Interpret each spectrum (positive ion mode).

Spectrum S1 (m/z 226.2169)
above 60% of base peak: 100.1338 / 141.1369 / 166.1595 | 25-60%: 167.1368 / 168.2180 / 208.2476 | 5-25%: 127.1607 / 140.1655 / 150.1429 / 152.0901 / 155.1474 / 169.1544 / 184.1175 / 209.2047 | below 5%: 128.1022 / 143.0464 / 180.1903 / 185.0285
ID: Best ion formula, uncertain: C14H28NO+. A better scan would help confirm this. RT = 25.5 min

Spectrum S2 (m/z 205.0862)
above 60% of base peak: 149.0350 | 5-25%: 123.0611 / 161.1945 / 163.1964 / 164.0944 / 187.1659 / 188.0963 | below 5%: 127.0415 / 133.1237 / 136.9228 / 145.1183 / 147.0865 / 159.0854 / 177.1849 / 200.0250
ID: Best ion formula, uncertain: C12H13O3+. A better scan would help confirm this. Much of the strong signal is not assigned to this ion. RT = 25.5 min

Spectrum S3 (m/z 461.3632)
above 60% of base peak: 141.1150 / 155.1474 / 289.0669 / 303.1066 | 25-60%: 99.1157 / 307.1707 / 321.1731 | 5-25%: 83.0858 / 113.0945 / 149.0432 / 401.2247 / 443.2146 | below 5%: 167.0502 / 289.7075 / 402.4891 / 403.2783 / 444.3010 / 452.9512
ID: Composition C29H49O4+; not identified further. A better scan would help confirm this. Much of the strong signal is not assigned to this ion. RT = 25.6 min

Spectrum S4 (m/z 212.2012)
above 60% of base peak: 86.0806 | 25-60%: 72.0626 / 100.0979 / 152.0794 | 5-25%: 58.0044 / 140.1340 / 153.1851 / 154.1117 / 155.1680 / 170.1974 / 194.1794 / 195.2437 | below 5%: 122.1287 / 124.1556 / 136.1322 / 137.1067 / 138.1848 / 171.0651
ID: Best ion formula, uncertain: C13H26NO+. A better scan would help confirm this. Much of the strong signal is not assigned to this ion. RT = 25.6 min

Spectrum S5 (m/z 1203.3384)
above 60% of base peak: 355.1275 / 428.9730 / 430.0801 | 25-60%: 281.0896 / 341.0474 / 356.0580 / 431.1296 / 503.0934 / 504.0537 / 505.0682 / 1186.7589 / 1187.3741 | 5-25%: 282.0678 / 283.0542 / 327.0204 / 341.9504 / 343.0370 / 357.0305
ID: Likely siloxane background ion. A better scan would help confirm this. Estimated probability 0.93. RT = 25.8 min

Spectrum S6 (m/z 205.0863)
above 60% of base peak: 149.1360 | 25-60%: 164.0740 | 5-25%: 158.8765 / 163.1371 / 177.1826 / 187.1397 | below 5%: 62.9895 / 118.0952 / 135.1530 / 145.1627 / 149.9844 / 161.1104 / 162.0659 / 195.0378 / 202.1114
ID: Best ion formula, uncertain: C12H13O3+. A better scan would help confirm this. Much of the strong signal is not assigned to this ion. RT = 25.9 min

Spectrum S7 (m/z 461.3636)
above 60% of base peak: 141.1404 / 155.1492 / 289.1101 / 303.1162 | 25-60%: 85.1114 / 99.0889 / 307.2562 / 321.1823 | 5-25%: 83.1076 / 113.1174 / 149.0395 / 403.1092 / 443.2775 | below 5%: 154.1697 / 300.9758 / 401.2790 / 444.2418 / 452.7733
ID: Composition C29H49O4+; not identified further. A better scan would help confirm this. Much of the strong signal is not assigned to this ion. RT = 26.0 min

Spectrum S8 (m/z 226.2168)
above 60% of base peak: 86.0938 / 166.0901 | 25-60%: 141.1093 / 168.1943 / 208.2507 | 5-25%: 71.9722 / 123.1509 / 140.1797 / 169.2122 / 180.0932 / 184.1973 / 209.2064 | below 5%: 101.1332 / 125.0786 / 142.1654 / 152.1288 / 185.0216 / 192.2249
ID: Best ion formula, uncertain: C14H28NO+. A better scan would help confirm this. Much of the strong signal is not assigned to this ion. RT = 26.0 min

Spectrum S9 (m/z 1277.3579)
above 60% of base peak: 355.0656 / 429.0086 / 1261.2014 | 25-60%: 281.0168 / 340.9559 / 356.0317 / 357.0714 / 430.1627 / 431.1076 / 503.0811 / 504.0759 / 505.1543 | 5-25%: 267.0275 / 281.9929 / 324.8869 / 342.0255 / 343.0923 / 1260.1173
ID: Likely siloxane background ion. A better scan would help confirm this. Estimated probability 0.93. RT = 26.1 min

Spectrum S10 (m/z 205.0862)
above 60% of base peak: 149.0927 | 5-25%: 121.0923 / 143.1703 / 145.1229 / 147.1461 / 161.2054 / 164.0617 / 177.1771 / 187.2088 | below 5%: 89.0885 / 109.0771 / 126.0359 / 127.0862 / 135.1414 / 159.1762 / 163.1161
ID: Best ion formula, uncertain: C12H13O3+. A better scan would help confirm this. Much of the strong signal is not assigned to this ion. RT = 26.3 min

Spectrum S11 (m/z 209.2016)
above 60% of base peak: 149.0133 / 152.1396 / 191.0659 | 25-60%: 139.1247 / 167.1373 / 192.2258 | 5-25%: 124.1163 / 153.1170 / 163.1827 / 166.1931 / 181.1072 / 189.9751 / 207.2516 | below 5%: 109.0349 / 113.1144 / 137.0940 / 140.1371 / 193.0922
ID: Composition C13H25N2+; not identified further. A better scan would help confirm this. RT = 26.3 min

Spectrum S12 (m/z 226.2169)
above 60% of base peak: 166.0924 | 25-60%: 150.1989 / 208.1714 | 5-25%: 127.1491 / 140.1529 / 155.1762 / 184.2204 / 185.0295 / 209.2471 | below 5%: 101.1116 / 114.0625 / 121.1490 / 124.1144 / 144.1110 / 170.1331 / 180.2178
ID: Best ion formula, uncertain: C14H28NO+. A better scan would help confirm this. RT = 26.5 min

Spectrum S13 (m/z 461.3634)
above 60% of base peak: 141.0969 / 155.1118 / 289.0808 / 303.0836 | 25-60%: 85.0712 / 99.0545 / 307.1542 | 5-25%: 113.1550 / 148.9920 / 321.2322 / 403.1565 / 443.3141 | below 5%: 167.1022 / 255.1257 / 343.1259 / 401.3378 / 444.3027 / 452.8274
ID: Best ion formula, uncertain: C29H49O4+. A better scan would help confirm this. Much of the strong signal is not assigned to this ion. RT = 26.5 min

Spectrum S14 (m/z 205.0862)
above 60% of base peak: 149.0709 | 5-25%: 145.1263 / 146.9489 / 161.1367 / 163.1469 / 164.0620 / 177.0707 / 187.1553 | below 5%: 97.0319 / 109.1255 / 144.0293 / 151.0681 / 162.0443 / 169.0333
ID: Best ion formula, uncertain: C12H13O3+. A better scan would help confirm this. Much of the strong signal is not assigned to this ion. RT = 26.6 min

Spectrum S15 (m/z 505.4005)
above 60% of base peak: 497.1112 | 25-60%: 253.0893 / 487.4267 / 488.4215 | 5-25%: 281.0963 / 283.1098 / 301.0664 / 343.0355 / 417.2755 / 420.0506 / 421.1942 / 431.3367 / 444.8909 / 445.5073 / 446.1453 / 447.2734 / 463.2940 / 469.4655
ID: Best ion formula, uncertain: C30H53N2O4+. A better scan would help confirm this. Much of the strong signal is not assigned to this ion. RT = 26.6 min

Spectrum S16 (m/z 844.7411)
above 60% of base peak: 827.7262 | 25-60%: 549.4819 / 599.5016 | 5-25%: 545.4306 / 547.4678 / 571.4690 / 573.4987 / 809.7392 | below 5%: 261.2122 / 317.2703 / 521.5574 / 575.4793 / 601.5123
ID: Composition C53H98NO6+; not identified further. A better scan would help confirm this. RT = 26.7 min

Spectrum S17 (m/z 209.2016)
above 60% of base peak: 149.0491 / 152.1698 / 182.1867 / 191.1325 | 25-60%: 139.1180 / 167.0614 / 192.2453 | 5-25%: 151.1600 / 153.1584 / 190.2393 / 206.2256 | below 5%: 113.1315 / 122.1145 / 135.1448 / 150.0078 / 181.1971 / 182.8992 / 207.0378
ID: Composition C13H25N2+; not identified further. A better scan would help confirm this. RT = 26.8 min

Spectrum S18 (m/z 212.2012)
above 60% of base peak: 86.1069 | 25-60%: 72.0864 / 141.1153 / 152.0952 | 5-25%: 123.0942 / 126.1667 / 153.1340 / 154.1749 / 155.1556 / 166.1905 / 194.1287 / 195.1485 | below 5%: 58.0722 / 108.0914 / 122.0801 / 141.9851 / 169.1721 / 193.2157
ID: Best ion formula, uncertain: C13H26NO+. Much of the strong signal is not assigned to this ion. RT = 26.9 min

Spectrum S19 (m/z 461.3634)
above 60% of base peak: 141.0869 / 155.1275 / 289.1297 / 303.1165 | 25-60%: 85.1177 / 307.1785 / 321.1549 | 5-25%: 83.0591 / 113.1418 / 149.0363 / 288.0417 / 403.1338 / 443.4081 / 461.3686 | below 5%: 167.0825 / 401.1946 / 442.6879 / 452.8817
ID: Best ion formula, uncertain: C29H49O4+. A better scan would help confirm this. Much of the strong signal is not assigned to this ion. RT = 27.0 min

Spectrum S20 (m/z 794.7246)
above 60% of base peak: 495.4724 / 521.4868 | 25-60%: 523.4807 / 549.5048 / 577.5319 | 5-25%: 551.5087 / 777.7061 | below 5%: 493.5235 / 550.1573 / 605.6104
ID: Best ion formula, uncertain: C49H96NO6+. RT = 27.1 min

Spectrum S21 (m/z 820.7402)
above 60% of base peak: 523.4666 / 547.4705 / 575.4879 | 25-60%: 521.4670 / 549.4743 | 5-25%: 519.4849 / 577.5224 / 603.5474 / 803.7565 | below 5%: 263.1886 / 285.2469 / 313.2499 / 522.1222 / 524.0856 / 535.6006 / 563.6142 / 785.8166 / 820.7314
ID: Composition C51H98NO6+; not identified further. RT = 27.1 min

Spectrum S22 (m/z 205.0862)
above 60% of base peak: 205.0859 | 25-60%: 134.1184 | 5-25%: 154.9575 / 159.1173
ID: Best ion formula, uncertain: C12H13O3+. A better scan would help confirm this. RT = 27.3 min

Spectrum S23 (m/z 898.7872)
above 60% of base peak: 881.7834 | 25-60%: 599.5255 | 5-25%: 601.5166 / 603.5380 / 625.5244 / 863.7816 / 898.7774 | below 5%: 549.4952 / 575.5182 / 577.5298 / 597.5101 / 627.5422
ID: Best ion formula, uncertain: C57H104NO6+. Estimated probability 0.75. RT = 27.3 min.
Assigned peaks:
- 881.7834 C57H103NO5+•
- 603.5380 C39H71O4+
- 599.5255 C36H71O6+
- 597.5101 C36H69O6+

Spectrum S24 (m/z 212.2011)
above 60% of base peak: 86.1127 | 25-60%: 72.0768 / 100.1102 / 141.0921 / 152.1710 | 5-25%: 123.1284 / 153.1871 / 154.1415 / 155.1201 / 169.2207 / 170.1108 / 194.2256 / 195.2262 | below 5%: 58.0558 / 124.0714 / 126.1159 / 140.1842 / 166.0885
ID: Composition C13H26NO+; not identified further. A better scan would help confirm this. Much of the strong signal is not assigned to this ion. RT = 27.3 min

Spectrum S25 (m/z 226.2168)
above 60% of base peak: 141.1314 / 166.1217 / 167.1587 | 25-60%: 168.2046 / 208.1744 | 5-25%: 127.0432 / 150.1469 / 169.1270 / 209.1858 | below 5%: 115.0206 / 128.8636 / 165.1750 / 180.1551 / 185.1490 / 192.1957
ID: Best ion formula, uncertain: C14H28NO+. A better scan would help confirm this. Much of the strong signal is not assigned to this ion. RT = 27.4 min

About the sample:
Acquired on: LTQ Velos ETD
Study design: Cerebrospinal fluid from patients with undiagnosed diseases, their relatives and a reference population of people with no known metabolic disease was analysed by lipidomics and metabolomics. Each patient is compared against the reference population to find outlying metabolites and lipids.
Method: LC-MS/MS lipidomics, positive mode
Run type: pooled QC
Data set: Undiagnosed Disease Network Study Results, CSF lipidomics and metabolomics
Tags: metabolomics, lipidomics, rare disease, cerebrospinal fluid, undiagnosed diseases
